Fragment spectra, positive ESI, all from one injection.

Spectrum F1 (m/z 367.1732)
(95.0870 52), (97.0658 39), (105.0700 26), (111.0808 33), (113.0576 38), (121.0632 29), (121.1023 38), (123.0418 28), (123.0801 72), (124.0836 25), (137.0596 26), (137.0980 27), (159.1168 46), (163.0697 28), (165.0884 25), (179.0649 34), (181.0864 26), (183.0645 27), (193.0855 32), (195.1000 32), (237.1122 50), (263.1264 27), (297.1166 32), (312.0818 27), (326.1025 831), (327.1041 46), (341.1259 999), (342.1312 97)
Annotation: Tentative composition C17H28NaO7+. The call may need more than this one scan. Some main peaks are unassigned, so the spectrum may be mixed. RT = 290 s

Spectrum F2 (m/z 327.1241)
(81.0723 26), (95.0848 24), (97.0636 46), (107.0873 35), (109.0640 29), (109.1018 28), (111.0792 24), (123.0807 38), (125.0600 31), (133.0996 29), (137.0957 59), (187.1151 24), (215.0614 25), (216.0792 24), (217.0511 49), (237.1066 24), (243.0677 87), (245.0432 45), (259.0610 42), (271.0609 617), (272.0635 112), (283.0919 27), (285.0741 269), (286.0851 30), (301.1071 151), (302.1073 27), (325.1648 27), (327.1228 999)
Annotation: Neutral losses: C4H8 to 271.0609. Fragments with one fitting formula: 137.0957 C9H13O+. RT = 295 s

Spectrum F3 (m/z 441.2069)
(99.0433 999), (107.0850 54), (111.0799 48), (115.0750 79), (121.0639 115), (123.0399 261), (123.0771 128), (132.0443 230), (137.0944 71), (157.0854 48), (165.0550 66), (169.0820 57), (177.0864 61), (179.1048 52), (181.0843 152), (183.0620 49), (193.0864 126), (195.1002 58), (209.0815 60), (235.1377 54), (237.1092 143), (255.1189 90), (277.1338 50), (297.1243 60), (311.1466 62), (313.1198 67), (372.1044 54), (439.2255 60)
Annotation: Fragments with one fitting formula: 115.0750 C6H11O2+, 107.0850 C8H11+. RT = 301 s

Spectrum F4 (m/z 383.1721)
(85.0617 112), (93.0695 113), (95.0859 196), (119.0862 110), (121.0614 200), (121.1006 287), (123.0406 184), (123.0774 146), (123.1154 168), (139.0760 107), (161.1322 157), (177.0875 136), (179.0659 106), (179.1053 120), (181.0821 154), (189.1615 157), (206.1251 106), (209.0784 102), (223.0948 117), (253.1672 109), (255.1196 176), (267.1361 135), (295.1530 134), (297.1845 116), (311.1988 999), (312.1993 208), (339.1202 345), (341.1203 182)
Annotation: Fragments with one fitting formula: 161.1322 C12H17+, 121.1006 C9H13+, 95.0859 C7H11+, 93.0695 C7H9+. RT = 306 s

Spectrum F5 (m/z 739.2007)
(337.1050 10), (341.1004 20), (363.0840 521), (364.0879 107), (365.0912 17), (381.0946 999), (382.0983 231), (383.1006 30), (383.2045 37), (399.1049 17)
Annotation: Tentative formulas, best first: C40H35O14+, score 0.38. RT = 278 s

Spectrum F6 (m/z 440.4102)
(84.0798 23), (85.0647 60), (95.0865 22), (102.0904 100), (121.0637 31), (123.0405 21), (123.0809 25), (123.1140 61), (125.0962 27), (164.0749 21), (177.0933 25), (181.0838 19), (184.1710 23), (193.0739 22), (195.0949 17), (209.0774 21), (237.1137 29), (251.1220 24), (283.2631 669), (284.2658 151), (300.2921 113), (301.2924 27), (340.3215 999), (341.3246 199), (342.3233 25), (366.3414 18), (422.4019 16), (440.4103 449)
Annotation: Tentative composition C27H54NO3+. A better scan would help confirm this. RT = 313 s

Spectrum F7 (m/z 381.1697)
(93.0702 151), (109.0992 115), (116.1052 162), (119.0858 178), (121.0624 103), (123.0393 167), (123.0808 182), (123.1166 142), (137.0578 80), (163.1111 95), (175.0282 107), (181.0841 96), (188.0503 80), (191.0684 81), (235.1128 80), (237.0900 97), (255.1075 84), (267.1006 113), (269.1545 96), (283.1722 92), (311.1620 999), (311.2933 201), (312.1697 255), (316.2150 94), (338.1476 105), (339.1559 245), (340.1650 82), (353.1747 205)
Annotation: Tentative composition C23H25O5+. (p = 0.79). RT = 327 s.
Annotated peaks: 353.1747 C22H25O4+ (loss of CO) | 339.1559 C21H23O4+ (loss of C2H2O) | 312.1697 C20H24O3+• | 311.1620 C20H23O3+ (loss of C3H2O2) | 267.1006 C17H15O3+ | 237.0900 C16H13O2+ | 191.0684 C11H11O3+ | 181.0841 C10H13O3+ | 163.1111 C11H15O+ | 123.1166 C9H15+ | 123.0808 C8H11O+ | 119.0858 C9H11+ | 93.0702 C7H9+
Possible structures for C23H24O5 [M+H]+ (probability): rotiorin, CCC(C)C=C(C)C=CC1=CC2=CC3=C(C(C)=O)C(=O)OC3(C)C(=O)C2=CO1: 0.21 | something else: 0.79

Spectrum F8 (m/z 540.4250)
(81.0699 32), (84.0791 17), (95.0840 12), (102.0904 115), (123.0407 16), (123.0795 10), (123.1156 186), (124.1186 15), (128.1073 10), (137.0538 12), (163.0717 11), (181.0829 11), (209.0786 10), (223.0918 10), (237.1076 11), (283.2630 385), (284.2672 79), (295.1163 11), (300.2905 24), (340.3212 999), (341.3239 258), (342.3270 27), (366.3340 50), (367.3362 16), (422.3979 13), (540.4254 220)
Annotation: Likely formula C31H57NO6 ([M+H]+, ion C31H58NO6+). RT = 319 s

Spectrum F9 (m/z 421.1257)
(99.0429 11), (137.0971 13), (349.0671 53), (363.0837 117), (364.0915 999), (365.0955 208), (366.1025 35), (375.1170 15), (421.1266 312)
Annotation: Tentative composition C22H22NaO7+. RT = 300 s

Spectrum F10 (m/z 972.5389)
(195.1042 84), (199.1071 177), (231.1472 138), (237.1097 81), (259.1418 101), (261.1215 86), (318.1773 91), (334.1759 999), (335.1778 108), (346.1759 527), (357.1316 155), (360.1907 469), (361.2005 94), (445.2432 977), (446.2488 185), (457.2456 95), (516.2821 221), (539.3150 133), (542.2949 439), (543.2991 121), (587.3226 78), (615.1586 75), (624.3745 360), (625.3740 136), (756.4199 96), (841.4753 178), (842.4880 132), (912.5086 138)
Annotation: No annotation. RT = 317 s

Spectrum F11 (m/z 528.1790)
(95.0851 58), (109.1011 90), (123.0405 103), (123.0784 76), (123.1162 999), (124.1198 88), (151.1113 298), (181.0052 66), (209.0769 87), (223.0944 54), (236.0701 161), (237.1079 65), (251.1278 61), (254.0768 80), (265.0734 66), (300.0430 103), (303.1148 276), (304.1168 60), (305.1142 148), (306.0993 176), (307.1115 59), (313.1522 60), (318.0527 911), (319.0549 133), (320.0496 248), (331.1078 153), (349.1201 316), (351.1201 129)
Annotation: Fragments with one fitting formula: 151.1113 C10H15O+, 123.1162 C9H15+, 109.1011 C8H13+, 95.0851 C7H11+. RT = 314 s

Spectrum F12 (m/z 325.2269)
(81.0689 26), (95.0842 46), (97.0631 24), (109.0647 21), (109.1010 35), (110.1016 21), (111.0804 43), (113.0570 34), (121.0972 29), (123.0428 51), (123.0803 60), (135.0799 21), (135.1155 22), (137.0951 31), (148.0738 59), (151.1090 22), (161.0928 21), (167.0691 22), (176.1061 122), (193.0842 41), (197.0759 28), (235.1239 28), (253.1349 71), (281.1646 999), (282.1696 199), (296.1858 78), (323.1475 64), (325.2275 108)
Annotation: Tentative composition C21H29N2O+. A better scan would help confirm this. (p = 0.72). RT = 314 s.
Annotated peaks: 325.2275 precursor | 281.1646 C18H21N2O+ (loss of C3H8) | 176.1061 C11H14NO+ | 123.0803 C8H11O+ | 111.0804 C7H11O+ | 95.0842 C7H11+

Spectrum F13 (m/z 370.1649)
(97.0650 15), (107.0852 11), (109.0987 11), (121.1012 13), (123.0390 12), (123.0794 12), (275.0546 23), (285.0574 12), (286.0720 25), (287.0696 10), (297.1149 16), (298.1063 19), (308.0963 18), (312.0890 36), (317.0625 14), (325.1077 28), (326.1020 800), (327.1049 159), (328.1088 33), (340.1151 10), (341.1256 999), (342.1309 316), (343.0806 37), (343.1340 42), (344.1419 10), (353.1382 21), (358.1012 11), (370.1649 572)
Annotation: Likely formula C21H23NO5 ([M+H]+, ion C21H24NO5+). (p = 0.72). RT = 291 s.
Annotated peaks: 370.1649 precursor | 341.1256 C19H19NO5+• | 326.1020 C18H16NO5+ (loss of C3H8)

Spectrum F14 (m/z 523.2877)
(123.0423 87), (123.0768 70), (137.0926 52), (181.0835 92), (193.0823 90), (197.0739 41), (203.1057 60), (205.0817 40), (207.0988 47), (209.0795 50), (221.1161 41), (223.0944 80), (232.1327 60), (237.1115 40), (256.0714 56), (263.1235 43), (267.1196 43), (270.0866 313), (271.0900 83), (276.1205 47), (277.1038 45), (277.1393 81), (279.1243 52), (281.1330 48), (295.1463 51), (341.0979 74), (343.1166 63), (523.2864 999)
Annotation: Tentative composition C26H44NaO9+. Another ion of the same compound would help confirm this. (p = 0.79). RT = 328 s.
Annotated peaks: 523.2864 precursor | 277.1393 C14H22NaO4+ | 277.1038 C13H18NaO5+ | 270.0866 C16H14O4+• | 267.1196 C12H20NaO5+ | 263.1235 C13H20NaO4+ | 256.0714 C15H12O4+• | 237.1115 C13H17O4+ | 223.0944 C12H15O4+ | 221.1161 C13H17O3+ | 209.0795 C11H13O4+ | 207.0988 C10H16NaO3+ | 205.0817 C10H14NaO3+ | 203.1057 C13H15O2+ | 193.0823 C9H14NaO3+ | 181.0835 C8H14NaO3+ | 137.0926 C7H14NaO+ | 123.0768 C6H12NaO+

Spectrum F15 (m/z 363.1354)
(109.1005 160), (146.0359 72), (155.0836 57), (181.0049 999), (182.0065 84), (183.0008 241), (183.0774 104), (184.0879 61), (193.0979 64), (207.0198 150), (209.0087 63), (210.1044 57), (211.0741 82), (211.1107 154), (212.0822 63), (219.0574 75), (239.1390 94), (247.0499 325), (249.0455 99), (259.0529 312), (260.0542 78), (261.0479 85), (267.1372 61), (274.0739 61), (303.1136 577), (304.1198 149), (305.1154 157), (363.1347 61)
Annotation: Neutral losses: C2H4O2 to 303.1136. Fragments with one fitting formula: 109.1005 C8H13+. RT = 326 s

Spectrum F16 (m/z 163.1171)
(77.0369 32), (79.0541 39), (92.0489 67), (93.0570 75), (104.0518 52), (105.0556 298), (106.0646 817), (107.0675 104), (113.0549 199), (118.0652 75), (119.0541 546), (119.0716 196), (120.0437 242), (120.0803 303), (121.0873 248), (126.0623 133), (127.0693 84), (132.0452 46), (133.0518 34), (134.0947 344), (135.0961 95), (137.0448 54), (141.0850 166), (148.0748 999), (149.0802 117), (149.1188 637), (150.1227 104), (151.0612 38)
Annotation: Unknown. RT = 313 s

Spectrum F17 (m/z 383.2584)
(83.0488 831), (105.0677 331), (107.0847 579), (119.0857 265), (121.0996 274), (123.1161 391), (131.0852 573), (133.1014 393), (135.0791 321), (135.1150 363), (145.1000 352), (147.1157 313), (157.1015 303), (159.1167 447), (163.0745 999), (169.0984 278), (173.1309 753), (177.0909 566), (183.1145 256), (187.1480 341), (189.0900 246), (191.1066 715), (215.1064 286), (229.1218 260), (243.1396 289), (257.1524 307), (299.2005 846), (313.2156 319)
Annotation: Tentative composition C25H35O3+. A better scan would help confirm this. (p = 0.62). RT = 332 s.
Annotated peaks: 313.2156 C21H29O2+ (loss of C4H6O) | 299.2005 C20H27O2+ (loss of C5H8O) | 257.1524 C17H21O2+ | 229.1218 C15H17O2+ | 215.1064 C14H15O2+ | 191.1066 C12H15O2+ | 189.0900 C12H13O2+ | 187.1480 C14H19+ | 177.0909 C11H13O2+ | 173.1309 C13H17+ | 163.0745 C10H11O2+ | 159.1167 C12H15+ | 147.1157 C11H15+ | 145.1000 C11H13+ | 135.0791 C9H11O+ | 133.1014 C10H13+ | 131.0852 C10H11+ | 123.1161 C9H15+ | 121.0996 C9H13+ | 119.0857 C9H11+ | 107.0847 C8H11+ | 83.0488 C5H7O+

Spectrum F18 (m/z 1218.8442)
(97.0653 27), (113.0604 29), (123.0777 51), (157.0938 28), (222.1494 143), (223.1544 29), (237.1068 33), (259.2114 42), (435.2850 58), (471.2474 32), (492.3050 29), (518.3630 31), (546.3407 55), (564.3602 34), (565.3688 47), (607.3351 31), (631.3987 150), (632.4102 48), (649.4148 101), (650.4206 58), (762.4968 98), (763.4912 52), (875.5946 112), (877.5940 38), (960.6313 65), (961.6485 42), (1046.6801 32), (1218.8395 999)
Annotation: Tentatively Leucinostatin A, CCC(=O)CC(O)CC(C)CC(NC(=O)C1CC(C)CN1C(=O)C=CC(C)CC)C(=O)NC(C(=O)NC(C)(C)C(=O)NC(CC(C)C)C(=O)NC(CC(C)C)C(=O)NC(C)(C)C(=O)NC(C)(C)C(=O)NCCC(=O)NC(C)CN(C)C)C(O)C(C)C or a related isomer (C62H111N11O13, [M+H]+). (p = 0.69). RT = 293 s.
Annotated peaks: 1218.8395 precursor | 1046.6801 C53H92N9O12+ | 961.6485 C46H89N8O13+ | 518.3630 C23H48N7O6+ | 259.2114 C12H27N4O2+ | 237.1068 C8H17N2O6+ | 123.0777 C6H9N3+• | 97.0653 C6H9O+
Possible structures for C62H111N11O13 [M+H]+ (probability): Leucinostatin A, CCC(=O)CC(O)CC(C)CC(NC(=O)C1CC(C)CN1C(=O)C=CC(C)CC)C(=O)NC(C(=O)NC(C)(C)C(=O)NC(CC(C)C)C(=O)NC(CC(C)C)C(=O)NC(C)(C)C(=O)NC(C)(C)C(=O)NCCC(=O)NC(C)CN(C)C)C(O)C(C)C: 0.69 | something else: 0.31

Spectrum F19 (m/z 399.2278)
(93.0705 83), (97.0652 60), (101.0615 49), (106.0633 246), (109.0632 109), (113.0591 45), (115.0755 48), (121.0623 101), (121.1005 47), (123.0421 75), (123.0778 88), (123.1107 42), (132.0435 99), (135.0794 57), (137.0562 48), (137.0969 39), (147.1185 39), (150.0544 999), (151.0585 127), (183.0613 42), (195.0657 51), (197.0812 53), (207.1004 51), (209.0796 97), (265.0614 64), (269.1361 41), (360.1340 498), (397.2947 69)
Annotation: Composition C23H31N2O4+; not identified further. A better scan would help confirm this. RT = 325 s

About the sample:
Sample origin: Lophiostoma corticola
Instrument: impact HD
Preparation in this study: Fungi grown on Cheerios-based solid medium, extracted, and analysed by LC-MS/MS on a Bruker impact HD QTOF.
Medium: Cheerios-based medium
Material: fungal culture extract
Study: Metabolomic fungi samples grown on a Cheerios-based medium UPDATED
